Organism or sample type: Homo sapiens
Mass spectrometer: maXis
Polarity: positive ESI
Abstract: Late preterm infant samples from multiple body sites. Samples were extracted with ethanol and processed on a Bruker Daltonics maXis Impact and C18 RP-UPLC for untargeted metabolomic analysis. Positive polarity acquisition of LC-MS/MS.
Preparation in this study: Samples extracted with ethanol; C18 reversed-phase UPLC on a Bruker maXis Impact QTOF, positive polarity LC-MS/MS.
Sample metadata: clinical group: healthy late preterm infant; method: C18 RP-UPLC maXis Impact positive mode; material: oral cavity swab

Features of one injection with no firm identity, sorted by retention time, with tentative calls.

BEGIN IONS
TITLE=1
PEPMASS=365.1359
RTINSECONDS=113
105.0342 186 C7H5O+
149.0572 54 C7H10NaO2+
181.0468 145 C7H10NaO4+ loss of C13H12O
215.0211 78
217.0352 78
243.1007 137
365.1359 999 C20H22NaO5+ precursor
END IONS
[M+Na]+ of C20H22O5; a weak lead is Di(propylene glycol) dibenzoate, CC(COCC(C)OC(=O)c1ccccc1)OC(=O)c1ccccc1 or something close to it. (p = 0.60).
Chance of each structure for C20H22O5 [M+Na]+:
0.08 Di(propylene glycol) dibenzoate, CC(COCC(C)OC(=O)c1ccccc1)OC(=O)c1ccccc1
0.08 3-(3-benzoyloxypropoxy)propyl benzoate, O=C(OCCCOCCCOC(=O)c1ccccc1)c1ccccc1
0.06 2-(2-benzoyloxypropoxy)propyl benzoate, CC(COC(=O)c1ccccc1)OCC(C)OC(=O)c1ccccc1
0.05 [2-(benzoyloxymethyl)-2-(hydroxymethyl)butyl] benzoate, CCC(CO)(COC(=O)c1ccccc1)COC(=O)c1ccccc1
0.73 other

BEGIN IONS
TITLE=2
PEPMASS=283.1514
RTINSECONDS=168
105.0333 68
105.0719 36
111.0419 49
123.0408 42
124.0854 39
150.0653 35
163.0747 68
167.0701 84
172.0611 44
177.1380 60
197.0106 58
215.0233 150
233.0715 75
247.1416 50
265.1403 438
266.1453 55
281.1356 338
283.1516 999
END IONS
Tentative composition C15H23O5+. This scan alone may not settle the call.

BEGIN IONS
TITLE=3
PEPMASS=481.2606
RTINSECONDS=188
105.0342 21 C7H5O+
109.0309 16
124.0406 26
127.0386 50
145.0497 28 C6H9O4+
167.0693 24
175.0745 33
187.0761 33 C12H11O2+
205.0861 176
207.1013 92
208.1032 17
219.1040 20 C13H15O3+
231.1024 19 C14H15O3+
233.0826 26 C13H13O4+
250.0716 21
285.1108 21
303.1202 25
481.2616 999 C20H42NaO11+ precursor
END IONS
Tentatively decaethylene glycol, OCCOCCOCCOCCOCCOCCOCCOCCOCCOCCO (C20H42O11, [M+Na]+). This ion alone may not settle the call. (p = 0.66)

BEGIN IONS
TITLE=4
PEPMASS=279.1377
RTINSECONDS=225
98.9750 247
116.9855 174
186.0631 335
191.0855 192 C15H11+ loss of C4H8O2
195.0719 280
197.0596 320 C13H9O2+ loss of C6H10
199.0752 456 C13H11O2+ loss of C6H8
210.0670 203
211.0756 477 C14H11O2+ loss of C5H8
219.0783 334 C16H11O+ loss of C3H8O
223.0758 999 C15H11O2+ loss of C4H8
233.0969 251 C17H13O+ loss of C2H6O
237.0918 658 C16H13O2+ loss of C3H6
238.0969 279
250.0998 180
251.1070 287 C17H15O2+ loss of C2H4
261.1264 343 C19H17O+ loss of H2O
279.1371 540 C19H19O2+ precursor
END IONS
C19H19O2+; most likely C19H18O2 as [M+H]+. No structure assigned. This scan alone may not settle the call. (p = 0.72)

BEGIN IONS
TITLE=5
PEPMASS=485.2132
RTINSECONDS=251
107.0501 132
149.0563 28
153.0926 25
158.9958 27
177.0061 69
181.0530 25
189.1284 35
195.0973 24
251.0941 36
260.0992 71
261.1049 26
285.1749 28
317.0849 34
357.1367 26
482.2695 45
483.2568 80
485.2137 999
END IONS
The ion is C25H34NaO8+. This ion alone may not settle the call.

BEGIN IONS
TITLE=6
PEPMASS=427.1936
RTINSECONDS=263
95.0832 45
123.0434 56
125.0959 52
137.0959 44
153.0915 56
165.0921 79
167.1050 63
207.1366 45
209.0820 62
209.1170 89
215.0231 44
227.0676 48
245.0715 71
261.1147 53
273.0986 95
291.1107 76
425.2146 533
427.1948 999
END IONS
The ion is C19H32NaO9+. This ion alone may not settle the call.

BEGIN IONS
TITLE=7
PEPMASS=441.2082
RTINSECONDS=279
149.0582 104
149.0979 70 C10H13O+
153.0925 68 C9H13O2+
163.1100 58 C9H16NaO+
189.1230 63
245.0677 67 C10H13O7+ loss of C10H21NaO2
261.1107 97 C13H18NaO4+ loss of C7H16O5
263.0814 135
293.1788 56 C17H25O4+ loss of C3H9NaO5
387.2093 82
438.2572 79
439.2441 143
441.2082 999 C20H34NaO9+ precursor
END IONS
The ion is C20H34NaO9+. Class: Glycerolipids. This ion alone may not settle the call. (p = 0.98)

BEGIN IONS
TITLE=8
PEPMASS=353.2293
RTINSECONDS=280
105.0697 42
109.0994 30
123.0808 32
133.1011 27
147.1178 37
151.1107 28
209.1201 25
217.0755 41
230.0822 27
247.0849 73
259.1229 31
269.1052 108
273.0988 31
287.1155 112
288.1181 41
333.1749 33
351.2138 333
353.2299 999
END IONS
Tentative composition C20H33O5+. This scan alone may not settle the call.
